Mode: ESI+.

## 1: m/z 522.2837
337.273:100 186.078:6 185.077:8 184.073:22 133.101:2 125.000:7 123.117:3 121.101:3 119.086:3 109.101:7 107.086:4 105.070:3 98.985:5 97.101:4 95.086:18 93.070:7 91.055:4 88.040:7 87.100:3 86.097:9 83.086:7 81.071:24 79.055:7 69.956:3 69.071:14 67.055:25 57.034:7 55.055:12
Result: Tentative composition C24H45NO9P+. Estimated probability 0.85. CE 27.5.
Peaks: m/z 55.055 C4H7+; m/z 57.034 C3H5O+; m/z 67.055 C5H7+; m/z 69.071 C5H9+; m/z 79.055 C6H7+; m/z 81.071 C6H9+; m/z 83.086 C6H11+; m/z 86.097 C5H12N+; m/z 88.040 C3H6NO2+; m/z 93.070 C7H9+; m/z 95.086 C7H11+; m/z 98.985 H4O4P+; m/z 107.086 C8H11+; m/z 109.101 C8H13+; m/z 125.000 C2H6O4P+; m/z 184.073 C5H15NO4P+

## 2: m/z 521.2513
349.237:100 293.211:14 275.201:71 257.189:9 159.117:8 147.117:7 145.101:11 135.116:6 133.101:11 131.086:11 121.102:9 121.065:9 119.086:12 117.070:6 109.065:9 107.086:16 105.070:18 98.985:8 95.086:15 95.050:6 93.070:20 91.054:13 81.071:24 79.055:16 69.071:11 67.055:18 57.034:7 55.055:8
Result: Tentative composition C24H42O10P+. Estimated probability 0.63. CE 27.5.
Peaks: m/z 55.055 C4H7+; m/z 57.034 C3H5O+; m/z 67.055 C5H7+; m/z 69.071 C5H9+; m/z 79.055 C6H7+; m/z 81.071 C6H9+; m/z 91.054 C7H7+; m/z 93.070 C7H9+; m/z 95.050 C6H7O+; m/z 95.086 C7H11+; m/z 98.985 H4O4P+; m/z 105.070 C8H9+; m/z 107.086 C8H11+; m/z 109.065 C7H9O+; m/z 117.070 C9H9+; m/z 119.086 C9H11+; m/z 121.065 C8H9O+; m/z 121.102 C9H13+; m/z 131.086 C10H11+; m/z 133.101 C10H13+; m/z 135.116 C10H15+; m/z 145.101 C11H13+; m/z 147.117 C11H15+; m/z 159.117 C12H15+; m/z 275.201 C18H27O2+; m/z 293.211 C18H29O3+; m/z 349.237 C21H33O4+

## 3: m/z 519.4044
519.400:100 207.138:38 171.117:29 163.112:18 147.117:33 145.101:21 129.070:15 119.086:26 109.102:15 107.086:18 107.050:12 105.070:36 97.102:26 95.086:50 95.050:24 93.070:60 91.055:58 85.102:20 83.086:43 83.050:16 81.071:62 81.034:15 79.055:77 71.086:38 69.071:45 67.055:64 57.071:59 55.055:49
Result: Fragments with one fitting formula: 171.117 C13H15+, 163.112 C11H15O+, 147.117 C11H15+, 145.101 C11H13+, 129.070 C10H9+, 119.086 C9H11+, 109.102 C8H13+, 107.086 C8H11+, 107.050 C7H7O+, 105.070 C8H9+, 97.102 C7H13+, 95.086 C7H11+, 95.050 C6H7O+, 93.070 C7H9+, 91.055 C7H7+, 85.102 C6H13+, 83.086 C6H11+, 83.050 C5H7O+. Often a marker: 91.055 (benzyl or tropylium); isomers are possible. No confident formula. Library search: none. CE 27.5.

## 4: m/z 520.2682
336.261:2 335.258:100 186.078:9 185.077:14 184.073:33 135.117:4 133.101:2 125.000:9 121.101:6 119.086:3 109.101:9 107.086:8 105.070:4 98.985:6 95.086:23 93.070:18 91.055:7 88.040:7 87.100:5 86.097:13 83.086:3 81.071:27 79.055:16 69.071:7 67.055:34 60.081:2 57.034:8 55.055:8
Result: A weak lead: LPS 18:3, C24H42NO9P, [M+H]+. Estimated probability 0.51. CE 27.5.
Peaks: m/z 55.055 C4H7+; m/z 57.034 C3H5O+; m/z 67.055 C5H7+; m/z 69.071 C5H9+; m/z 79.055 C6H7+; m/z 81.071 C6H9+; m/z 86.097 C5H12N+; m/z 88.040 C3H6NO2+; m/z 91.055 C7H7+; m/z 93.070 C7H9+; m/z 95.086 C7H11+; m/z 98.985 H4O4P+; m/z 105.070 C8H9+; m/z 107.086 C8H11+; m/z 109.101 C8H13+; m/z 121.101 C9H13+; m/z 125.000 C2H6O4P+; m/z 184.073 C5H15NO4P+; m/z 335.258 C21H35O3+

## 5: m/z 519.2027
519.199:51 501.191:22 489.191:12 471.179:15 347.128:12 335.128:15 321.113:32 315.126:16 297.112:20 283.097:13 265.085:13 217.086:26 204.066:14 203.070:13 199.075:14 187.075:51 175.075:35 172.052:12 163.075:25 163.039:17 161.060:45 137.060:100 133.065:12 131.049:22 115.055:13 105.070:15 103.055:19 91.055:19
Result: Fragments with one fitting formula: 115.055 C9H7+, 105.070 C8H9+, 103.055 C8H7+, 91.055 C7H7+. Often a marker: 91.055 (benzyl or tropylium); isomers are possible. Ranked ion formulas (unconfirmed): C31H27N4O4+, score 0.34. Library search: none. CE 27.5.

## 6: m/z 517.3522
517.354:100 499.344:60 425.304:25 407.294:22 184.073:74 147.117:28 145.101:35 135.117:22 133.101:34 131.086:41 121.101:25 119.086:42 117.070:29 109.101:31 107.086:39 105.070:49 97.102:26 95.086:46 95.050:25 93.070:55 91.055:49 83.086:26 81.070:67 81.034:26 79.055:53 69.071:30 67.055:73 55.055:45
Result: Fragments with one fitting formula: 145.101 C11H13+, 135.117 C10H15+, 131.086 C10H11+, 121.101 C9H13+, 119.086 C9H11+, 117.070 C9H9+, 109.101 C8H13+, 107.086 C8H11+, 105.070 C8H9+, 97.102 C7H13+, 95.086 C7H11+, 95.050 C6H7O+, 93.070 C7H9+, 91.055 C7H7+, 83.086 C6H11+, 81.070 C6H9+, 81.034 C5H5O+, 79.055 C6H7+. Often a marker: 91.055 (benzyl or tropylium); isomers are possible. No confident formula. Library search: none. CE 27.5.

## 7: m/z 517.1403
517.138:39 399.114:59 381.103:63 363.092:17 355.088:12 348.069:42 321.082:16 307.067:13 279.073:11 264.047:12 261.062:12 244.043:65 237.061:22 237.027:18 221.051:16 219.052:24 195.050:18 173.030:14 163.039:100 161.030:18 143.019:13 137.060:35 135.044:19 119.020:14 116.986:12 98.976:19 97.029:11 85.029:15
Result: Neutral losses: C6H10O5 to 355.088. Fragments with one fitting formula: 97.029 C5H5O2+, 85.029 C4H5O2+. No confident formula. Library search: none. CE 27.5.

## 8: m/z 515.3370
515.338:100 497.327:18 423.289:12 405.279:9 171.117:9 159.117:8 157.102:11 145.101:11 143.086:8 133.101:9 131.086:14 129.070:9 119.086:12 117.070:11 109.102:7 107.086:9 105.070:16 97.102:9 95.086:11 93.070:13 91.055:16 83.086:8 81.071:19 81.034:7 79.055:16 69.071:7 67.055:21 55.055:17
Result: Tentative composition C31H47O6+. Estimated probability 0.88. CE 27.5.
Peaks: m/z 55.055 C4H7+; m/z 67.055 C5H7+; m/z 69.071 C5H9+; m/z 79.055 C6H7+; m/z 81.034 C5H5O+; m/z 81.071 C6H9+; m/z 83.086 C6H11+; m/z 91.055 C7H7+; m/z 93.070 C7H9+; m/z 95.086 C7H11+; m/z 97.102 C7H13+; m/z 105.070 C8H9+; m/z 107.086 C8H11+; m/z 109.102 C8H13+; m/z 117.070 C9H9+; m/z 119.086 C9H11+; m/z 129.070 C10H9+; m/z 131.086 C10H11+; m/z 133.101 C10H13+; m/z 143.086 C11H11+; m/z 145.101 C11H13+; m/z 157.102 C12H13+; m/z 159.117 C12H15+; m/z 171.117 C13H15+; m/z 405.279 C28H37O2+; m/z 423.289 C28H39O3+; m/z 497.327 C31H45O5+; m/z 515.338 precursor

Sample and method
Species named by the depositors: Lonicera japonica
Mass spectrometer: Q Exactive
Dataset: Reference metabolome of Lonicera japonica, several tissues, redundant spectra removed
